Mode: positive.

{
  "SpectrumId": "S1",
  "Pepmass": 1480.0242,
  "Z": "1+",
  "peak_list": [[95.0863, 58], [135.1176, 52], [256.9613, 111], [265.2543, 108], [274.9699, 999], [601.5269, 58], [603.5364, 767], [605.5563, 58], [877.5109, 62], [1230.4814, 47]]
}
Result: C81H150NaO17P2+; most likely C81H150O17P2 as [M+Na]+. No structure assigned. Class: Glycerophospholipids. Estimated probability 0.71. RT 26.1 min.
Fragment ions: 95.0863 = C7H11+; 135.1176 = C10H15+; 274.9699 = C3H10NaO9P2+

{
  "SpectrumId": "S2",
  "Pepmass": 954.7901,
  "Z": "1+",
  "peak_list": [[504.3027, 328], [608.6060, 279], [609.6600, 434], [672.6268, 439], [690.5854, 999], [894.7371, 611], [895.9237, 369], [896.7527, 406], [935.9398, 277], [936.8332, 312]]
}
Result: Ion formula probably C56H109NO8P+. Another ion of the same compound would help confirm this. RT 26.5 min.

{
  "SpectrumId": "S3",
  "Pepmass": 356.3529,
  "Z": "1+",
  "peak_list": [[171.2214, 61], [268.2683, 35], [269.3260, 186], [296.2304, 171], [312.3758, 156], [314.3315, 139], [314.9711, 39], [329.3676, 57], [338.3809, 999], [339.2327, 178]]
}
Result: Ion formula probably C22H46NO2+. Much of the strong signal is not assigned to this ion. RT 26.5 min.

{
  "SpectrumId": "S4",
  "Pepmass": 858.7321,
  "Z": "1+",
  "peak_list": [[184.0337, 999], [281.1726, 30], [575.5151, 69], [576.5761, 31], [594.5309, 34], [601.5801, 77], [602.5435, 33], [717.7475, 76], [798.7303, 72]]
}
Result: Ion formula probably C50H101NO7P+. This scan alone may not settle the call. Much of the strong signal is not assigned to this ion. RT 25.8 min.

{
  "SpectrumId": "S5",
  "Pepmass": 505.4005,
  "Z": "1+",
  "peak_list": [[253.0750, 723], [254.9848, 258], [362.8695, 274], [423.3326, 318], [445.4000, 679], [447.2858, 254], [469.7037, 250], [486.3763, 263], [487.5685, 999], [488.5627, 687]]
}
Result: Ion formula probably C30H53N2O4+. This scan alone may not settle the call. Much of the strong signal is not assigned to this ion. RT 26.4 min.

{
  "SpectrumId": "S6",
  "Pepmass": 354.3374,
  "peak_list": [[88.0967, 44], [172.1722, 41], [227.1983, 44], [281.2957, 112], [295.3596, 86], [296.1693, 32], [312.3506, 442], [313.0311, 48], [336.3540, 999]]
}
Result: The ion is C22H44NO2+. This scan alone may not settle the call. Much of the strong signal is not assigned to this ion. RT 27.0 min.

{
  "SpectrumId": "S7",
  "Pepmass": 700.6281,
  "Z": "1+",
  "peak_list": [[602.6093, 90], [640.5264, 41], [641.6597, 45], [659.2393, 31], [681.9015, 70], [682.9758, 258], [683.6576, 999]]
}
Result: Ion formula probably C42H86NO4S+. Another ion of the same compound would help confirm this. Much of the strong signal is not assigned to this ion. RT 27.2 min.

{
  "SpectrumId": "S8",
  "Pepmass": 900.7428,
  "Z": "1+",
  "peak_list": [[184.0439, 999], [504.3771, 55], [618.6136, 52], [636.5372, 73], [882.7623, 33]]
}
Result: Ion formula probably C52H103NO8P+. This scan alone may not settle the call. Estimated probability 0.85. RT 26.0 min.

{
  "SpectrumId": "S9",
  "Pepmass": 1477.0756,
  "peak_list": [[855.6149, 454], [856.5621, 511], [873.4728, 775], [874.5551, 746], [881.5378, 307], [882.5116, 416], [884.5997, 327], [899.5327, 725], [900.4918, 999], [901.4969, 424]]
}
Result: Ion formula probably C81H154NO17P2+. The selected precursor is its M+2 isotope peak. RT 26.0 min.

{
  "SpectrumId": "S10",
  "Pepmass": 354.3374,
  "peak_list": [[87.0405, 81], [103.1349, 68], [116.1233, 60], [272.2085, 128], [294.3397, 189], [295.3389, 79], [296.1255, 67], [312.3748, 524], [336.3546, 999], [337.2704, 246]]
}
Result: Ion formula probably C22H44NO2+. This scan alone may not settle the call. Much of the strong signal is not assigned to this ion. RT 26.2 min.

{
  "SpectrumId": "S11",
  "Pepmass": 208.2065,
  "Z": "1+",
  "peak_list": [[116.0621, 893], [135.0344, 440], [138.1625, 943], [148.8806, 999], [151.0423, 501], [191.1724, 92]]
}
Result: Ion formula probably C14H26N+. This scan alone may not settle the call. Much of the strong signal is not assigned to this ion. RT 26.2 min.

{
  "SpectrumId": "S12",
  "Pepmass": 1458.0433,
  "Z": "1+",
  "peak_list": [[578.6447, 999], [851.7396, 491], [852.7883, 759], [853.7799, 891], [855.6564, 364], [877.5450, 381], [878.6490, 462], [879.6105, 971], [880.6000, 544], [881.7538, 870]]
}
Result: Ion formula probably C81H151O17P2+. Another ion of the same compound would help confirm this. Much of the strong signal is not assigned to this ion. RT 26.0 min.

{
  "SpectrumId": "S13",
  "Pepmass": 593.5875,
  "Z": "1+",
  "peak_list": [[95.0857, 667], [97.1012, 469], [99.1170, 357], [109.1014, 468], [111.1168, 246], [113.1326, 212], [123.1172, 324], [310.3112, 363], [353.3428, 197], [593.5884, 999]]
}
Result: Ion formula probably C39H77O3+. Another ion of the same compound would help confirm this. Estimated probability 0.53. RT 26.0 min.
Fragment ions: 95.0857 = C7H11+; 97.1012 = C7H13+; 99.1170 = C7H15+; 109.1014 = C8H13+; 111.1168 = C8H15+; 113.1326 = C8H17+; 123.1172 = C9H15+; 353.3428 = C23H45O2+; 593.5884 = C39H77O3+ (precursor)

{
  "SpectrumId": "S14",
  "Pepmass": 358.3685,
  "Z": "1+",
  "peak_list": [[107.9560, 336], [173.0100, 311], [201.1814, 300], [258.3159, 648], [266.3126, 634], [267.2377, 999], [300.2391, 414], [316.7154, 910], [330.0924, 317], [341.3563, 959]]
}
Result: Ion formula probably C22H48NO2+. RT 26.3 min.

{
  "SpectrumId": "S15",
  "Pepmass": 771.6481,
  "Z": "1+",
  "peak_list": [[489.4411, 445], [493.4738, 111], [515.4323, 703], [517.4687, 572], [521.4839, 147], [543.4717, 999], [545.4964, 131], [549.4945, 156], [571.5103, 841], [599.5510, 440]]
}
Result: The ion is C47H88NaO6+. Another ion of the same compound would help confirm this. RT 26.8 min.

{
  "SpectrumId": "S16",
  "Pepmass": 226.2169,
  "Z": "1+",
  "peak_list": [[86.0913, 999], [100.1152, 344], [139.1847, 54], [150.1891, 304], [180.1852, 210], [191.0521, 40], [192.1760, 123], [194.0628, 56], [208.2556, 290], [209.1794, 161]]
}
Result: Ion formula probably C14H28NO+. This scan alone may not settle the call. Much of the strong signal is not assigned to this ion. RT 27.1 min.

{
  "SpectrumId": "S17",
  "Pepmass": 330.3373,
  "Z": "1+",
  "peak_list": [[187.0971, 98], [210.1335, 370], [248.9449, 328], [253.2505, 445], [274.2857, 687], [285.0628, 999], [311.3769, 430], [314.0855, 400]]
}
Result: Ion formula probably C20H44NO2+. Much of the strong signal is not assigned to this ion. RT 26.3 min.

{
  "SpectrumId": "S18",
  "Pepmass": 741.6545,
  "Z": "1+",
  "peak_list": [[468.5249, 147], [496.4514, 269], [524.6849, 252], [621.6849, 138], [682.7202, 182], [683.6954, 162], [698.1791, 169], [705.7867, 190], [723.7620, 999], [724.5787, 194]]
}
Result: Ion formula probably C44H89N2O4S+. Another ion of the same compound would help confirm this. RT 27.2 min.

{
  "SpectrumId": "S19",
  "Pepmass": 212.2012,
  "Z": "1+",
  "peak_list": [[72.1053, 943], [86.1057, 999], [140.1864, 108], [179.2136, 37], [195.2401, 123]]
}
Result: Ion formula probably C13H26NO+. Much of the strong signal is not assigned to this ion. RT 27.2 min.

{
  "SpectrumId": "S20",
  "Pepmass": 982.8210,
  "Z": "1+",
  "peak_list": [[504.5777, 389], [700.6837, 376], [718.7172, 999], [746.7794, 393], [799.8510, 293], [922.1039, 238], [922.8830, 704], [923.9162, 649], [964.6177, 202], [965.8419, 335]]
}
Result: The ion is C58H113NO8P+. Another ion of the same compound would help confirm this. RT 27.2 min.

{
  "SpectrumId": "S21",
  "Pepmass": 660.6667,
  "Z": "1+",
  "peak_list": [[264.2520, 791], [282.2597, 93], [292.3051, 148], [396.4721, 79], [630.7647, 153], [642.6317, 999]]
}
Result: Ion formula probably C44H86NO2+. This scan alone may not settle the call. Much of the strong signal is not assigned to this ion. RT 26.2 min.

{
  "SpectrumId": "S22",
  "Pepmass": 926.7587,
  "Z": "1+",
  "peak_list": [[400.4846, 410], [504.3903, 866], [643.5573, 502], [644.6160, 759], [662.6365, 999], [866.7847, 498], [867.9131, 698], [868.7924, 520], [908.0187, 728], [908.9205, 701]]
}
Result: Ion formula probably C54H105NO8P+. Another ion of the same compound would help confirm this. RT 25.8 min.

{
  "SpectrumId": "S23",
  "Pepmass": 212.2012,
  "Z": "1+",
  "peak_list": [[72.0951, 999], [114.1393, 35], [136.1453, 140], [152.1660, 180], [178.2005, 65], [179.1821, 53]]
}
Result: Ion formula probably C13H26NO+. This scan alone may not settle the call. Much of the strong signal is not assigned to this ion. RT 26.7 min.

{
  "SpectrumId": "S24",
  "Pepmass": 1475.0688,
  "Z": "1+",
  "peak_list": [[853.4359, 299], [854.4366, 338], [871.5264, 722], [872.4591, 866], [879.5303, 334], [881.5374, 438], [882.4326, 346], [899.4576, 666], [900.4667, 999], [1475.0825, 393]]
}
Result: Ion formula probably C81H154NO17P2+. This scan alone may not settle the call. Much of the strong signal is not assigned to this ion. RT 25.9 min.

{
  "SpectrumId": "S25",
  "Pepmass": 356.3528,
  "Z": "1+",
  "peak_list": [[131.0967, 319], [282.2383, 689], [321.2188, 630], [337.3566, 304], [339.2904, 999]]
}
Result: Ion formula probably C22H46NO2+. Much of the strong signal is not assigned to this ion. RT 27.2 min.

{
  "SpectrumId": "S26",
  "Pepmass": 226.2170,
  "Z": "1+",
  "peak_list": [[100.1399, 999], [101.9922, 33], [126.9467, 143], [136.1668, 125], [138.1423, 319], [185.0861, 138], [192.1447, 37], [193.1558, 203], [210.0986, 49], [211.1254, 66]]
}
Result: Ion formula probably C14H28NO+. This scan alone may not settle the call. Much of the strong signal is not assigned to this ion. RT 26.4 min.

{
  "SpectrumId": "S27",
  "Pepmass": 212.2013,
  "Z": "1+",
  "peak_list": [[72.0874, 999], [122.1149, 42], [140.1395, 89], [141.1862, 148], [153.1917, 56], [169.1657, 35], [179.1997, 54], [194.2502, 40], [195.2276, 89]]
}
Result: Ion formula probably C13H26NO+. This scan alone may not settle the call. Much of the strong signal is not assigned to this ion. RT 26.2 min.

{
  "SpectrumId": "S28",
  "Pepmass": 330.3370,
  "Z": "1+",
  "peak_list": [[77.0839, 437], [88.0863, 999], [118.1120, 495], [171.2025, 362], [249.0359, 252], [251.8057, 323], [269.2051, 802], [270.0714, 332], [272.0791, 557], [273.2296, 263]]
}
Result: Ion formula probably C20H44NO2+. This scan alone may not settle the call. Much of the strong signal is not assigned to this ion. RT 26.7 min.

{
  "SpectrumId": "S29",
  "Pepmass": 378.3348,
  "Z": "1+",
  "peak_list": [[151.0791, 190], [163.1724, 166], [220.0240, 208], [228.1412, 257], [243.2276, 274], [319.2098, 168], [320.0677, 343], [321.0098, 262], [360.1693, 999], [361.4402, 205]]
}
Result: The ion is C22H45NNaO2+. Another ion of the same compound would help confirm this. Much of the strong signal is not assigned to this ion. RT 26.5 min.

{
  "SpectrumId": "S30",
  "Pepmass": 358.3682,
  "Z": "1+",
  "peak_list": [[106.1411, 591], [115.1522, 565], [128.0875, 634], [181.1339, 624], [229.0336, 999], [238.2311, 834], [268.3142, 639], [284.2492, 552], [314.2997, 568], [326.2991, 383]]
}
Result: The ion is C22H48NO2+. This scan alone may not settle the call. Much of the strong signal is not assigned to this ion. RT 26.8 min.

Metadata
Source: Homo sapiens
Acquired on: LTQ Orbitrap Velos
Preparation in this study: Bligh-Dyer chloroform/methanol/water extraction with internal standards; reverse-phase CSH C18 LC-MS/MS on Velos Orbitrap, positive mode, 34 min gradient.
Material: cells
Treatment: empty vector control (PLVX)
Strain: HEK293T
Time: 48 h
Data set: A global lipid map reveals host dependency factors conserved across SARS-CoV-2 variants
